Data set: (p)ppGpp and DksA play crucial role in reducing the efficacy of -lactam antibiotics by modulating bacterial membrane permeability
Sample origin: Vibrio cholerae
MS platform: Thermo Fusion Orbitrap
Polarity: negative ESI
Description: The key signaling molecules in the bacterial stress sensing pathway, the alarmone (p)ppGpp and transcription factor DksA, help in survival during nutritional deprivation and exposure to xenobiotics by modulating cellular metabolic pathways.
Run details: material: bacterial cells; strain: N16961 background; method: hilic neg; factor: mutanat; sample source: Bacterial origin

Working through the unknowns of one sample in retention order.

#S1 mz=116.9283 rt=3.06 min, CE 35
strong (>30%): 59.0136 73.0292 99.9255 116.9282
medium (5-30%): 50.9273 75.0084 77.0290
Formula: undetermined. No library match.

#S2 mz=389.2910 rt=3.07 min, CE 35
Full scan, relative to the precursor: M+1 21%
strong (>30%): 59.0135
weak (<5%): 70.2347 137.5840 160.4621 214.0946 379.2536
Composition C21H41O6-; not identified further.
Peak assignments: 59.0135: C2H3O2-

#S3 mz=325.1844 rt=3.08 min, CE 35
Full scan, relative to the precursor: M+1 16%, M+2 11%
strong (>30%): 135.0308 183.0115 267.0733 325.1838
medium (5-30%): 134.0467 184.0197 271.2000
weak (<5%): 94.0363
Composition C18H29O3S-; not identified further. A better scan would help confirm this.

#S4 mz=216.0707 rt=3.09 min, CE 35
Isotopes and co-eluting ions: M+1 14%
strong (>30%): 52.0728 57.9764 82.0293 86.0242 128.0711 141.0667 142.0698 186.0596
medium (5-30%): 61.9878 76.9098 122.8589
Composition C8H11N2O5-; not identified further. Class: Carboxylic acids and derivatives. What was isolated is the M+1 isotope of that ion.

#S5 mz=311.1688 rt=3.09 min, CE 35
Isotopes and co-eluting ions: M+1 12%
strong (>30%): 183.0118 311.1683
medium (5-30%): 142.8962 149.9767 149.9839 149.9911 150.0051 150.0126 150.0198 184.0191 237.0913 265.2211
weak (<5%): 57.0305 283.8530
Composition C17H27O3S-; not identified further. A better scan would help confirm this.

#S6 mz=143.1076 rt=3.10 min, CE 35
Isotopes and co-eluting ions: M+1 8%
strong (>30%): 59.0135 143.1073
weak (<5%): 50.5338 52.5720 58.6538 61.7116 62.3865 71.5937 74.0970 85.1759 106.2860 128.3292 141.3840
Tentative composition C8H15O2-.
Peak assignments: 143.1073: C8H15O2- (precursor) | 59.0135: C2H3O2- (loss of C6H12)

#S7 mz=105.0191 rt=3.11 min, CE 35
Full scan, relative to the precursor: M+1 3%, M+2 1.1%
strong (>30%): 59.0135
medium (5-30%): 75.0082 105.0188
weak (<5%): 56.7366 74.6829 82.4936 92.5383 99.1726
Composition C3H5O4-; not identified further.
Peak assignments: 105.0188: C3H5O4- (precursor) | 75.0082: C2H3O3- (loss of CH2O) | 59.0135: C2H3O2- (loss of CH2O2)

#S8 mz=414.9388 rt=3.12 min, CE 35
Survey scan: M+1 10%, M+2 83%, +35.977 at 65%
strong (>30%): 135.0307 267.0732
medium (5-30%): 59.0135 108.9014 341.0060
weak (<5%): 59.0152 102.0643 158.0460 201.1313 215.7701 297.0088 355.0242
Formula: undetermined. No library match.

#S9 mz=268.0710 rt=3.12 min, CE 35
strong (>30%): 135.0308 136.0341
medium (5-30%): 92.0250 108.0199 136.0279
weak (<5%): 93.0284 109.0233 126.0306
Formula: undetermined. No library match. The spectrum may be mixed.

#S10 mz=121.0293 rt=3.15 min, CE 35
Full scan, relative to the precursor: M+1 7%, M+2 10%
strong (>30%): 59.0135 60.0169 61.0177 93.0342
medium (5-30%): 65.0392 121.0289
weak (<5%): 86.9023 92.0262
C7H5O2-; most likely C7H6O2 as [M-H]-. No structure assigned.

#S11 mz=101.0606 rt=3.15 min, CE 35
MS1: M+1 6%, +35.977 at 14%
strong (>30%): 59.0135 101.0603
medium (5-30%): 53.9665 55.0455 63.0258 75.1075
Composition C5H9O2-; not identified further. A better scan would help confirm this.
Peak assignments: 101.0603: C5H9O2- (precursor) | 59.0135: C2H3O2- (loss of C3H6)

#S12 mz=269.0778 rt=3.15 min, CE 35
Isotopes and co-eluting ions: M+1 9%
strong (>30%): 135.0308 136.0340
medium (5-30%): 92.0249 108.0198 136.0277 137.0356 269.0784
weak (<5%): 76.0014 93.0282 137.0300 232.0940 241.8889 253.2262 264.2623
Formula: undetermined. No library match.

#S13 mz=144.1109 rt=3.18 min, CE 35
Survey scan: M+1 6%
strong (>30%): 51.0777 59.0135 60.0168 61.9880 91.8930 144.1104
Composition C8H15O2-; not identified further. What was isolated is the M+1 isotope of that ion.

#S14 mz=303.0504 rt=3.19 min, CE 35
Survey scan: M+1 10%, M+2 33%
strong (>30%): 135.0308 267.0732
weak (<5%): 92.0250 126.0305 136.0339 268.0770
[M+Cl]- of C10H12N4O5, probably Inosine, O=c1nc[nH]c2c1ncn2C1OC(CO)C(O)C1O.
Peak assignments: 267.0732: C10H11N4O5- (loss of HCl) | 135.0308: C5H3N4O-
Chance of each structure for C10H12N4O5 [M+Cl]-: Inosine, O=c1nc[nH]c2c1ncn2C1OC(CO)C(O)C1O, p=0.78 | none of these, p=0.22

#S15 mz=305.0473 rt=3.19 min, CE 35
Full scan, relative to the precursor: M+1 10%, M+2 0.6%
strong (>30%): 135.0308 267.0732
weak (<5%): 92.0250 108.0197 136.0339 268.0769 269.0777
C10H12ClN4O5-; most likely C10H13ClN4O5 as [M-H]-. No structure assigned. What was isolated is the M+2 isotope of that ion.

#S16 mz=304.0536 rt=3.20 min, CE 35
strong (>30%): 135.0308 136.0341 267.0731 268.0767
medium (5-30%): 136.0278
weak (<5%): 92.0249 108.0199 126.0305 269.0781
C10H12ClN4O5-; most likely C10H13ClN4O5 as [M-H]-. No structure assigned. What was isolated is the M+1 isotope of that ion.

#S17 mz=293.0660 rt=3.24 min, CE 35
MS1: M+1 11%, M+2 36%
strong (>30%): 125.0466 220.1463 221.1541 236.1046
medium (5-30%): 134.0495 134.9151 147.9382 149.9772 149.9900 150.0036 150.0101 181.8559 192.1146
Composition C9H14ClN4O5-; not identified further. A better scan would help confirm this. Some main peaks are unassigned, so the spectrum may be mixed.

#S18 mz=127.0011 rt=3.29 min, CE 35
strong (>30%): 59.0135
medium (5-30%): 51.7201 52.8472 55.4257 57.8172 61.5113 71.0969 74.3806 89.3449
C3H4NaO4-; most likely C3H6O4 as [M+Na-2H]-. No structure assigned. This ion alone may not settle the call.
Peak assignments: 59.0135: C2H3O2- (loss of CHNaO2)

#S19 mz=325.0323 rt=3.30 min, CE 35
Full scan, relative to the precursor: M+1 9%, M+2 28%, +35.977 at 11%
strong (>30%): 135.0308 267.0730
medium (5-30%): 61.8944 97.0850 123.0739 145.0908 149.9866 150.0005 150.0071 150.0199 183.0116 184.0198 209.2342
C10H11ClN4NaO5-; most likely C10H13ClN4O5 as [M+Na-2H]-. No structure assigned. This ion alone may not settle the call.
Peak assignments: 267.0730: C10H11N4O5- (loss of ClNa) | 150.0199: C7H4NO3- | 150.0071: C3H5ClN3O2- | 135.0308: C5H3N4O-
